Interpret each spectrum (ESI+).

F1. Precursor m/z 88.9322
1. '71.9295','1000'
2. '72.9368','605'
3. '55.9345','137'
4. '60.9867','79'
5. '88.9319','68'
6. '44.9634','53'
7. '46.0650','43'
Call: Reads as inorganic or metal-containing ion. (p = 0.80).

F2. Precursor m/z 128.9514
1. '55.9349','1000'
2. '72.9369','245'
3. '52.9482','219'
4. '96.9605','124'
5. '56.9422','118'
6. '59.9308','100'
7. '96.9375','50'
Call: Reads as inorganic or metal-containing ion. (p = 0.80).

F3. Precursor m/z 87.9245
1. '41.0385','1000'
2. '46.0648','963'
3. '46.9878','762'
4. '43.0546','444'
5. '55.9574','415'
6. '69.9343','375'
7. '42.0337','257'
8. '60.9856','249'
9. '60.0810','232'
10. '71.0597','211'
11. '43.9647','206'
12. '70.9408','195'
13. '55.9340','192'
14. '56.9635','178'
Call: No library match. No confident formula.

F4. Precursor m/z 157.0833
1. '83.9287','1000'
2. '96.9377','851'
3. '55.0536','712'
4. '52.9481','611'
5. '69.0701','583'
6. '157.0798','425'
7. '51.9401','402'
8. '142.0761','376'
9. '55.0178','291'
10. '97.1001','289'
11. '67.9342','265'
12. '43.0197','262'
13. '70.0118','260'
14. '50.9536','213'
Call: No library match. No confident formula. Low-mass fragments fit 55.0536 C4H7+.

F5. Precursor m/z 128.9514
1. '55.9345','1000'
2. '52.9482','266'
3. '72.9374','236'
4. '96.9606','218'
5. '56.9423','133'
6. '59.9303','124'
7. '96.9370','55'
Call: Reads as inorganic or metal-containing ion. (p = 0.80).

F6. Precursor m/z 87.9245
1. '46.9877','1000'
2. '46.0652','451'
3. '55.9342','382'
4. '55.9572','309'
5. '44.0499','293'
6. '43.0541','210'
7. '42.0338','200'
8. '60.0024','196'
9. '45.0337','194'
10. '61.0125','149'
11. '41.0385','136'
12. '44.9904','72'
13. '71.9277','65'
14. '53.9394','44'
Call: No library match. No confident formula.

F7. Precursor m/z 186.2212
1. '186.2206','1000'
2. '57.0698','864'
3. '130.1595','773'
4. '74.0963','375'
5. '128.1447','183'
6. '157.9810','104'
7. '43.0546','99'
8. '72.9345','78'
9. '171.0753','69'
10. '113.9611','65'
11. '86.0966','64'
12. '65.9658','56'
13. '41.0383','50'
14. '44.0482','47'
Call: Best ion formula, uncertain: C12H28N+. The call may need more than this one scan. (p = 0.84).
Assigned peaks: m/z 41.0383 C3H5+; m/z 43.0546 C3H7+; m/z 57.0698 C4H9+; m/z 74.0963 C4H12N+; m/z 86.0966 C5H12N+; m/z 130.1595 C8H20N+ (C4H8 lost); m/z 186.2206 precursor

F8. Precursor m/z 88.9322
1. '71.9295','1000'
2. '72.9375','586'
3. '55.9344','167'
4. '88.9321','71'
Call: Reads as inorganic or metal-containing ion. (p = 0.80).

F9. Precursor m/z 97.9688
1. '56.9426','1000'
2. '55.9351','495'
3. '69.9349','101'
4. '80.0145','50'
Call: Reads as inorganic or metal-containing ion. (p = 0.80).

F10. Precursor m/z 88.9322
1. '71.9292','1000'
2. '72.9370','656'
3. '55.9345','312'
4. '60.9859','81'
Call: Reads as inorganic or metal-containing ion. (p = 0.80).

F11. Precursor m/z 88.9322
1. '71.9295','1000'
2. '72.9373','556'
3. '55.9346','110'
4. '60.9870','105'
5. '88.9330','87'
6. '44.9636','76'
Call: Reads as inorganic or metal-containing ion. (p = 0.80).

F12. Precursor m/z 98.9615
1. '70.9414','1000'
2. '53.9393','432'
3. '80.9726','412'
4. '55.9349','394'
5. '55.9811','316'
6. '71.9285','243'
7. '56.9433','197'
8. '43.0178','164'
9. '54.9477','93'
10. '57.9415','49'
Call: Reads as inorganic or metal-containing ion. (p = 0.80).

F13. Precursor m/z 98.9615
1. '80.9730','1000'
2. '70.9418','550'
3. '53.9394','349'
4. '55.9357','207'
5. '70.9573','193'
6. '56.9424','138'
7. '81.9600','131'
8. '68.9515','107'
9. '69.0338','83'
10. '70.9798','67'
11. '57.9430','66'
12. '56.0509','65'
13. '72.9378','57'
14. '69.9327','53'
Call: Reads as inorganic or metal-containing ion. (p = 0.80).

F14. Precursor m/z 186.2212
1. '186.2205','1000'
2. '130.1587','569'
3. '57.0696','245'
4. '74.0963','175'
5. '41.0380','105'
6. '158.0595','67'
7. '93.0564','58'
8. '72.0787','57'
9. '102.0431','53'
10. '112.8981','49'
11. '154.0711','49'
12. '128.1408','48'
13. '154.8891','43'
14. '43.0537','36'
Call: Best ion formula, uncertain: C12H28N+. The call may need more than this one scan. (p = 0.84).
Assigned peaks: m/z 41.0380 C3H5+; m/z 43.0537 C3H7+; m/z 57.0696 C4H9+; m/z 74.0963 C4H12N+; m/z 130.1587 C8H20N+ (C4H8 lost); m/z 186.2205 precursor

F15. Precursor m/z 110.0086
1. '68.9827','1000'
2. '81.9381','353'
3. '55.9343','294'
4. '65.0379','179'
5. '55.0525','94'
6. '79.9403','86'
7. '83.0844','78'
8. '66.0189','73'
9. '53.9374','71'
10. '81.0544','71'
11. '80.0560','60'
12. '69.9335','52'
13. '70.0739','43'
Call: Reads as inorganic or metal-containing ion. (p = 0.80).

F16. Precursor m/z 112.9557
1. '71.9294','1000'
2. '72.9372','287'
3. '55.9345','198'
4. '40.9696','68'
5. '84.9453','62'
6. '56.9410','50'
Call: Reads as inorganic or metal-containing ion. (p = 0.80).

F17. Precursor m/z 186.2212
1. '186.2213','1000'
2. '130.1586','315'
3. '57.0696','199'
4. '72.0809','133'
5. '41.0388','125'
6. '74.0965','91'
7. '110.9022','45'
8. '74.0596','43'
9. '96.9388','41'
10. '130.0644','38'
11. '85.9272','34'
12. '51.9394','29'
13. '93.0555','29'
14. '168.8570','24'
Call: Best ion formula, uncertain: C12H28N+. The call may need more than this one scan. (p = 0.84).
Assigned peaks: m/z 41.0388 C3H5+; m/z 57.0696 C4H9+; m/z 72.0809 C4H10N+; m/z 74.0965 C4H12N+; m/z 130.1586 C8H20N+ (C4H8 lost); m/z 186.2213 precursor

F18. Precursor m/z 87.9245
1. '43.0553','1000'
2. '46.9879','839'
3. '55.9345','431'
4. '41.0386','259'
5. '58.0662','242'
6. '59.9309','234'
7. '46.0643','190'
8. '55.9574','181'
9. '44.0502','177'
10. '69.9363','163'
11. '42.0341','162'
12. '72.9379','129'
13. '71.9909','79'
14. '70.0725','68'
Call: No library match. No confident formula.

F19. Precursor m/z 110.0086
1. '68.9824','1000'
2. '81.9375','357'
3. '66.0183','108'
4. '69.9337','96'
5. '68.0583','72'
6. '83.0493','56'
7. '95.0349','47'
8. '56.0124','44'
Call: Reads as inorganic or metal-containing ion. (p = 0.80).

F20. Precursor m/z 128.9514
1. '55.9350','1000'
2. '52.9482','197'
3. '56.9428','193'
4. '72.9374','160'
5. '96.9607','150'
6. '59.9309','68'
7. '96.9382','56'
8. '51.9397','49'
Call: Reads as inorganic or metal-containing ion. (p = 0.80).

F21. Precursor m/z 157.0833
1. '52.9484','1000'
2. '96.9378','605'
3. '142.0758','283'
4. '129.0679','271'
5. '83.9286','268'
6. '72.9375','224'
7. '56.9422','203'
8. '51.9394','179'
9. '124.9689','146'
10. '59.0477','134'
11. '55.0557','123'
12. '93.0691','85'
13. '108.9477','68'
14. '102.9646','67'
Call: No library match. No confident formula. Low-mass fragments fit 93.0691 C7H9+.

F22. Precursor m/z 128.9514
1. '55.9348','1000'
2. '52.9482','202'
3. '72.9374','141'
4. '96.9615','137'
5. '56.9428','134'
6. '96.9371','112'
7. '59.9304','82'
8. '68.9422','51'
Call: Reads as inorganic or metal-containing ion. (p = 0.80).

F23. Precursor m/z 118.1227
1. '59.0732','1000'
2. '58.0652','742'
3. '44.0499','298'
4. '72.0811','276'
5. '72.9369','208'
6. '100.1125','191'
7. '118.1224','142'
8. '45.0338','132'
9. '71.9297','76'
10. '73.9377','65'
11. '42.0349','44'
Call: Likely N,N-Diethylethanolamine, CCN(CC)CCO (C6H15NO, [M+H]+). (p = 0.79).
Structure candidates for C6H15NO [M+H]+, most likely first: N,N-Diethylethanolamine, CCN(CC)CCO (79%); something else (21%)
Assigned peaks: m/z 44.0499 C2H6N+ (C4H10O lost); m/z 45.0338 C2H5O+ (C4H11N lost); m/z 58.0652 C3H8N+ (C3H8O lost); m/z 72.0811 C4H10N+ (C2H6O lost); m/z 100.1125 C6H14N+ (H2O lost); m/z 118.1224 precursor

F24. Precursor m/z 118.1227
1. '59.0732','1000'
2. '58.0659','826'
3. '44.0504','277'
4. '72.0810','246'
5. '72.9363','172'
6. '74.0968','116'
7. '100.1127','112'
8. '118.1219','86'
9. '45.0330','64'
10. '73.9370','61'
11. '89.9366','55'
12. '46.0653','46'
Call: [M+H]+ of C6H15NO; best candidate, uncertain: N,N-Diethylethanolamine, CCN(CC)CCO. The call may need more than this one scan. (p = 0.55).
Structure candidates for C6H15NO [M+H]+, most likely first: N,N-Diethylethanolamine, CCN(CC)CCO (55%); something else (45%)
Assigned peaks: m/z 44.0504 C2H6N+ (C4H10O lost); m/z 45.0330 C2H5O+ (C4H11N lost); m/z 46.0653 C2H8N+ (C4H8O lost); m/z 58.0659 C3H8N+ (C3H8O lost); m/z 72.0810 C4H10N+ (C2H6O lost); m/z 74.0968 C4H12N+ (C2H4O lost); m/z 100.1127 C6H14N+ (H2O lost); m/z 118.1219 precursor

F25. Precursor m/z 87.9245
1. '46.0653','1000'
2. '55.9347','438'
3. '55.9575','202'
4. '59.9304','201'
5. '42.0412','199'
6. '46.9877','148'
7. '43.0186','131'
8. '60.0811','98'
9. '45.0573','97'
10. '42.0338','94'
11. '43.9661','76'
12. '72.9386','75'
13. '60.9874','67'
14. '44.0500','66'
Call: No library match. No confident formula. Precursor loses CO to 59.9304.

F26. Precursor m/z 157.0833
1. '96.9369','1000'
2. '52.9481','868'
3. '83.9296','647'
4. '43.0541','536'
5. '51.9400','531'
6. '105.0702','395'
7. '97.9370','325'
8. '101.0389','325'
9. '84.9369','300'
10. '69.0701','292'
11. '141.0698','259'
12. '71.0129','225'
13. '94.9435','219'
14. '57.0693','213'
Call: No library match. No confident formula. Low-mass fragments fit 57.0693 C4H9+, 43.0541 C3H7+.

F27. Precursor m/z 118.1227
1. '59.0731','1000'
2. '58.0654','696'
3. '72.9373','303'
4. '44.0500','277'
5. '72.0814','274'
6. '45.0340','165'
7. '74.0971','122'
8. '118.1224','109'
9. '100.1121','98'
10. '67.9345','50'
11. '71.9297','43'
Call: Likely N,N-Diethylethanolamine, CCN(CC)CCO (C6H15NO, [M+H]+). (p = 0.79).
Structure candidates for C6H15NO [M+H]+, most likely first: N,N-Diethylethanolamine, CCN(CC)CCO (79%); something else (21%)
Assigned peaks: m/z 44.0500 C2H6N+ (C4H10O lost); m/z 45.0340 C2H5O+ (C4H11N lost); m/z 58.0654 C3H8N+ (C3H8O lost); m/z 72.0814 C4H10N+ (C2H6O lost); m/z 74.0971 C4H12N+ (C2H4O lost); m/z 100.1121 C6H14N+ (H2O lost); m/z 118.1224 precursor

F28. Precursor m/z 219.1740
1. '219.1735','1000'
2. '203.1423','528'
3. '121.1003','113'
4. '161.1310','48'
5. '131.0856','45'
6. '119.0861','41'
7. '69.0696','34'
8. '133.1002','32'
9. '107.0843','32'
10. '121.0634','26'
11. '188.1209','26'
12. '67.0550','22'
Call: Best ion formula, uncertain: C15H23O+. The call may need more than this one scan. (p = 0.67).
Structure candidates for C15H24O2 [M+H-H2O]+, most likely first: 3,5-Di-tert-butyl-4-hydroxybenzyl alcohol, CC(C)(C)c1cc(CO)cc(C(C)(C)C)c1O (41%); something else (59%)
Assigned peaks: m/z 67.0550 C5H7+; m/z 69.0696 C5H9+; m/z 119.0861 C9H11+; m/z 121.1003 C9H13+ (C6H10O lost); m/z 131.0856 C10H11+ (C5H12O lost); m/z 133.1002 C10H13+ (C5H10O lost); m/z 203.1423 C14H19O+ (CH4 lost); m/z 219.1735 precursor

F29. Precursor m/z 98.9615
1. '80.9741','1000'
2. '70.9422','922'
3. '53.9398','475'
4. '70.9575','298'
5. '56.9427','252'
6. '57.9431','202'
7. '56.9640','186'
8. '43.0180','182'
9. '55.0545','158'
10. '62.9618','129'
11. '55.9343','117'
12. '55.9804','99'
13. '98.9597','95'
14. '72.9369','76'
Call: Reads as inorganic or metal-containing ion. (p = 0.80).

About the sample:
Species: Homo sapiens
Mass spectrometer: 6545 Q-TOF LC/MS
Project: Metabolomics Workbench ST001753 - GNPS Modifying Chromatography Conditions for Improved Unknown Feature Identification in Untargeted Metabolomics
